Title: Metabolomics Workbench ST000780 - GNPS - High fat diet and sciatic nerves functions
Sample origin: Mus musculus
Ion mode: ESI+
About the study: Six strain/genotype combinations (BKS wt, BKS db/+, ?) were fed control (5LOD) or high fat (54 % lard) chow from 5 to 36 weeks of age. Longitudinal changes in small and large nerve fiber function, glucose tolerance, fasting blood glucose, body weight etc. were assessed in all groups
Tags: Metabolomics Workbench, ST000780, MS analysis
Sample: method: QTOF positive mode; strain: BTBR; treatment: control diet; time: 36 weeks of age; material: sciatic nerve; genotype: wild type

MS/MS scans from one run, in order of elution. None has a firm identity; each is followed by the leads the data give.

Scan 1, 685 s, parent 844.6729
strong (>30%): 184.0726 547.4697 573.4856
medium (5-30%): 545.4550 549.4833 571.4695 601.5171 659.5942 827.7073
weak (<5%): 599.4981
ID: Ion formula probably C48H95NO8P+. (p = 0.59).
Peaks: m/z 184.0726 C5H15NO4P+; m/z 547.4697 C35H63O4+; m/z 659.5942 C43H79O4+

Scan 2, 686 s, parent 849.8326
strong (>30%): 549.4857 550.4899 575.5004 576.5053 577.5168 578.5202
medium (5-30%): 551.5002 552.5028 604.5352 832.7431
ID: Ion formula probably C54H109N2O4+. Another ion of the same compound would help confirm this. Much of the strong signal is not assigned to this ion.

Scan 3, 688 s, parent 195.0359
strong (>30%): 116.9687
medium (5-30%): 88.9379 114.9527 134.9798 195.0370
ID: Likely inorganic or metal-containing ion. (p = 0.80)

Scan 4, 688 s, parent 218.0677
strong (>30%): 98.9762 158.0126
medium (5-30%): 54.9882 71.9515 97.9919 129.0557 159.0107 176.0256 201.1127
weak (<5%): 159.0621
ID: Probably not a sample metabolite as such: calcium adduct ion, CaC5H17NO4Na+. (p = 0.55)

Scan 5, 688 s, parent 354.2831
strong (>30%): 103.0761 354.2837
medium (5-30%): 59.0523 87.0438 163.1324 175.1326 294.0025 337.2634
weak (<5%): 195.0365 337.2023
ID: Ion C17H40NO6+, likely [M+NH4]+ of C17H36O6; structure open. Class: Organooxygen compounds. (p = 0.83).
Peaks: m/z 87.0438 C4H7O2+; m/z 103.0761 C5H11O2+; m/z 163.1324 C8H19O3+; m/z 175.1326 C9H19O3+; m/z 354.2837 C17H40NO6+ precursor
Chance of each structure for C17H36O6 [M+NH4]+: CCCCOCCOCCOCOCCOCCOCCCC, p=0.41; something else, p=0.59

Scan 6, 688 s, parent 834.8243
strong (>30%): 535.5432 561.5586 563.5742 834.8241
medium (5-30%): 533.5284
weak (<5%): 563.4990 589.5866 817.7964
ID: Ion formula probably C54H108NO4+. Class: Fatty Acyls. (p = 0.63).
Peaks: m/z 533.5284 C36H69O2+; m/z 535.5432 C36H71O2+; m/z 561.5586 C38H73O2+; m/z 563.5742 C38H75O2+; m/z 817.7964 C54H105O4+; m/z 834.8241 C54H108NO4+ precursor

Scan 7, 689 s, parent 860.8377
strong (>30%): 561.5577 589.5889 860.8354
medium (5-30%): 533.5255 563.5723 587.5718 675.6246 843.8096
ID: Ion formula probably C56H110NO4+. (p = 0.52).
Peaks: m/z 533.5255 C36H69O2+; m/z 561.5577 C38H73O2+; m/z 563.5723 C38H75O2+; m/z 587.5718 C40H75O2+; m/z 589.5889 C40H77O2+; m/z 675.6246 C44H83O4+; m/z 843.8096 C56H107O4+; m/z 860.8354 C56H110NO4+ precursor

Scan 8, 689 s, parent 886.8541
strong (>30%): 587.5723 589.5891 886.8505
medium (5-30%): 615.6033 869.8294
weak (<5%): 184.0744 559.5443 587.4994 601.5183
ID: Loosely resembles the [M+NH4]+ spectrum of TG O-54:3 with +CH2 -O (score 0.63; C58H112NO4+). Mass differences fit NH3 to 869.8294.

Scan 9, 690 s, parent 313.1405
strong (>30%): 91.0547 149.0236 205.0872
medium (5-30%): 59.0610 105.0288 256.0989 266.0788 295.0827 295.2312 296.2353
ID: Ion formula probably C19H21O4+. The call may need more than this one scan. (p = 0.67).
Peaks: m/z 91.0547 C7H7+; m/z 149.0236 C8H5O3+; m/z 205.0872 C12H13O3+
Chance of each structure for C19H20O4 [M+H]+: Benzyl butyl phthalate, CCCCOC(=O)c1ccccc1C(=O)OCc1ccccc1, p=0.56; something else, p=0.44

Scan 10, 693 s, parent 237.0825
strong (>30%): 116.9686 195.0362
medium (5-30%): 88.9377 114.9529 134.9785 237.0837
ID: Probably not a sample metabolite as such: calcium adduct ion, CaC8H21O3S+. (p = 0.93)

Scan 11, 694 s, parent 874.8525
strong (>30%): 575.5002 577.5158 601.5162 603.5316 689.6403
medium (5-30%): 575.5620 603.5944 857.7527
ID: Ion formula probably C57H112NO4+. Another ion of the same compound would help confirm this. Much of the strong signal is not assigned to this ion.

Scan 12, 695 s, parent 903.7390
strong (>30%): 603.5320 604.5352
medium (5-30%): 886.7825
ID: Ion formula probably C57H100NaO6+.

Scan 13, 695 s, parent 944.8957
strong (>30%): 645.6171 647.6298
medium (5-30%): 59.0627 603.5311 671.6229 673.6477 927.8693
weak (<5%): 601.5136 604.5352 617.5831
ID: Ion formula probably C61H118NO5+.
Peaks: m/z 603.5311 C39H71O4+; m/z 617.5831 C41H77O3+; m/z 645.6171 C43H81O3+; m/z 647.6298 C43H83O3+; m/z 673.6477 C45H85O3+; m/z 927.8693 C61H115O5+

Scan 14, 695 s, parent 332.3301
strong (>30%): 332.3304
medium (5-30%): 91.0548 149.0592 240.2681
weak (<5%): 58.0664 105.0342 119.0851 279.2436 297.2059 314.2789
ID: [M]+ of C23H42N; a weak lead is Benzyl-dimethyl-tetradecylammonium, CCCCCCCCCCCCCC[N+](C)(C)Cc1ccccc1 or something close to it. Class: Benzene and substituted derivatives. (p = 0.51).
Peaks: m/z 58.0664 C3H8N+; m/z 91.0548 C7H7+; m/z 119.0851 C9H11+; m/z 240.2681 C16H34N+; m/z 332.3304 C23H42N+ precursor
Chance of each structure for C23H42N [M]+: Benzyl-dimethyl-tetradecylammonium, CCCCCCCCCCCCCC[N+](C)(C)Cc1ccccc1, p=0.51; something else, p=0.49

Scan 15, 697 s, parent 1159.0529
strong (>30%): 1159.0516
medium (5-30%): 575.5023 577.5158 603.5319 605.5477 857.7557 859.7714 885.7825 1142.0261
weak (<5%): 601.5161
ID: Composition C73H140NO8+; not identified further.

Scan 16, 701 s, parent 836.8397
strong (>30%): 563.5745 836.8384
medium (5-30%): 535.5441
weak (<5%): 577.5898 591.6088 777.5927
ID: Ion formula probably C54H110NO4+. (p = 0.60).
Peaks: m/z 535.5441 C36H71O2+; m/z 563.5745 C38H75O2+; m/z 577.5898 C39H77O2+; m/z 591.6088 C40H79O2+; m/z 836.8384 C54H110NO4+ precursor

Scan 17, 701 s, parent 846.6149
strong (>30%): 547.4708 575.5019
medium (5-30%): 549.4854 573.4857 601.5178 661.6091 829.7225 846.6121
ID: Ion formula probably C46H89NO10P+. A better scan would help confirm this. (p = 0.71).
Peaks: m/z 547.4708 C35H63O4+; m/z 549.4854 C35H65O4+; m/z 573.4857 C37H65O4+; m/z 575.5019 C37H67O4+; m/z 601.5178 C39H69O4+; m/z 846.6121 C46H89NO10P+ precursor

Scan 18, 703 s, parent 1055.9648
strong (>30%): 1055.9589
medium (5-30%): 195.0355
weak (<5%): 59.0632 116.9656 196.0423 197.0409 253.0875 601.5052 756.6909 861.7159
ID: Composition C67H127N2O6+; not identified further. Another ion of the same compound would help confirm this.

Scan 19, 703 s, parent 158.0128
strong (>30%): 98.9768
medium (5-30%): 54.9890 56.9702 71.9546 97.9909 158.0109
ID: Likely inorganic or metal-containing ion. (p = 0.80)

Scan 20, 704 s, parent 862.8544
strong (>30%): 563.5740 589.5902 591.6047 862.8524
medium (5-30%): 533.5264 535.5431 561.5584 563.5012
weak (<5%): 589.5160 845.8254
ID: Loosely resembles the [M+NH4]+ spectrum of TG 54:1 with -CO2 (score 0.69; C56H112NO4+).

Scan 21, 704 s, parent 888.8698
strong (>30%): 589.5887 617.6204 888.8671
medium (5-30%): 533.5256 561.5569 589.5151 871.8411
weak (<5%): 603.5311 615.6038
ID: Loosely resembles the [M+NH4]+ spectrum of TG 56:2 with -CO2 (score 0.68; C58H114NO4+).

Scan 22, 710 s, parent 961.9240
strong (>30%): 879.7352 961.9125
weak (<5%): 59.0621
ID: Ion formula probably C61H121N2O5+. Another ion of the same compound would help confirm this.

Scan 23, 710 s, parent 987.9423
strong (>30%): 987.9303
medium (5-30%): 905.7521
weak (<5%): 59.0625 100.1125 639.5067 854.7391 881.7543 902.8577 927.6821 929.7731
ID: Composition C63H123N2O5+; not identified further. Another ion of the same compound would help confirm this.

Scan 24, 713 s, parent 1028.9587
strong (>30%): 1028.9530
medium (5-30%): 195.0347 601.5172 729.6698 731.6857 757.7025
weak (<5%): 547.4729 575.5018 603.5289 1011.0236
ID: Ion formula probably C66H126NO6+.
Peaks: m/z 575.5018 C37H67O4+; m/z 601.5172 C39H69O4+; m/z 729.6698 C48H89O4+; m/z 731.6857 C48H91O4+; m/z 757.7025 C50H93O4+; m/z 1028.9530 C66H126NO6+ precursor

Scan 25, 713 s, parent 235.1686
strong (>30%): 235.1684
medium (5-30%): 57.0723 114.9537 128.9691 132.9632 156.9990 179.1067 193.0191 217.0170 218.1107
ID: Ion C15H23O2+, likely [M+H]+ of C15H22O2; structure open.

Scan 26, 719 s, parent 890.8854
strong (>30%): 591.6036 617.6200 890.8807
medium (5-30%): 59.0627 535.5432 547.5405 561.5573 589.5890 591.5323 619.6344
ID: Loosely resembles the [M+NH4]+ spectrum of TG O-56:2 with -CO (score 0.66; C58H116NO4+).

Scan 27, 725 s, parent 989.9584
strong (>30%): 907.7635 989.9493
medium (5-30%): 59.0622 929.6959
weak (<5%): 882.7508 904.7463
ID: Composition C63H125N2O5+; not identified further. Another ion of the same compound would help confirm this.

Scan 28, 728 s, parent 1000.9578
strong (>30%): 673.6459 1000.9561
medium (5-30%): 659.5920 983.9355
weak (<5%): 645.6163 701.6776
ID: Ion formula probably C65H126NO5+.
Peaks: m/z 645.6163 C43H81O3+; m/z 659.5920 C43H79O4+; m/z 673.6459 C45H85O3+; m/z 701.6776 C47H89O3+; m/z 983.9355 C65H123O5+; m/z 1000.9561 C65H126NO5+ precursor

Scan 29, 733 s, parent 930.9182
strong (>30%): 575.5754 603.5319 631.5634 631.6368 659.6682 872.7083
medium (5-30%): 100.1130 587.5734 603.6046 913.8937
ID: Mass differences fit NH3 to 913.8937. Low-mass fragments fit 100.1130 C6H14N+.

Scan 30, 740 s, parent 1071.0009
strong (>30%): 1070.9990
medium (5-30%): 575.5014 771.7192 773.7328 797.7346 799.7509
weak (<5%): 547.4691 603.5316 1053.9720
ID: Ion formula probably C69H132NO6+.
Peaks: m/z 603.5316 C39H71O4+; m/z 771.7192 C51H95O4+; m/z 773.7328 C51H97O4+; m/z 797.7346 C53H97O4+; m/z 799.7509 C53H99O4+; m/z 1053.9720 C69H129O6+; m/z 1070.9990 C69H132NO6+ precursor

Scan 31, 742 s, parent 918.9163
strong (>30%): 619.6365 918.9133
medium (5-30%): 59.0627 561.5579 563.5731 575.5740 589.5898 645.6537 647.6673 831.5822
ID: No annotation.

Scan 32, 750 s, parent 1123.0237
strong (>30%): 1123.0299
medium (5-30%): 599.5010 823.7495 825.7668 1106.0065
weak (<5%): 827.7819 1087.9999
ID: Ion formula probably C73H136NO6+.
Peaks: m/z 823.7495 C55H99O4+; m/z 825.7668 C55H101O4+; m/z 827.7819 C55H103O4+; m/z 1087.9999 C73H131O5+; m/z 1106.0065 C73H133O6+; m/z 1123.0299 C73H136NO6+ precursor

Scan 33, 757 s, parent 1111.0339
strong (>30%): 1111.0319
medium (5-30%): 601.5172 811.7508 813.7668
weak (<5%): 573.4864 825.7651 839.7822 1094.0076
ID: Ion formula probably C72H136NO6+.
Peaks: m/z 811.7508 C54H99O4+; m/z 813.7668 C54H101O4+; m/z 825.7651 C55H101O4+; m/z 839.7822 C56H103O4+; m/z 1094.0076 C72H133O6+; m/z 1111.0319 C72H136NO6+ precursor

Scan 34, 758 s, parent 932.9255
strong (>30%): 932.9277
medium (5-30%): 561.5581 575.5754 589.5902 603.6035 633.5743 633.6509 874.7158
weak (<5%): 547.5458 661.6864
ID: Not annotated.
